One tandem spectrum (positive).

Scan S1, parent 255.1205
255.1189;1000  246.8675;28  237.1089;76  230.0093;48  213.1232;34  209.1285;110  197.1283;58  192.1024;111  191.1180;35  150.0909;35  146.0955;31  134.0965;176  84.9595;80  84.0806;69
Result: Neutral losses: H2O to 237.1089. Low-mass fragments fit 134.0965 C9H12N+, 84.0806 C5H10N+. Commonly read as 84.0806 (lysine or pipecolate immonium), though other structures fit. No formula scored well. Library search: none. Retention 51 s.

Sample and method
Organism: Homo sapiens
Mass spectrometer: Q Exactive
Preparation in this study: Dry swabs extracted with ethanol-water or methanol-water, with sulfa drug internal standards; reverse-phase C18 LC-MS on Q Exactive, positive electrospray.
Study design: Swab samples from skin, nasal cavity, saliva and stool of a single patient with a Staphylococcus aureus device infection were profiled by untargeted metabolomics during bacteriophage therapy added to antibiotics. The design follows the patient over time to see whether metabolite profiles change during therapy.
Treatment: bacteriophage therapy with antibiotics
Clinical group: Staphylococcus aureus device infection
Method: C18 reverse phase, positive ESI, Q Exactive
Extract: ethanol-water (9:1)
Time: day 23
Material: feces swab
Dataset: Bacteriophage
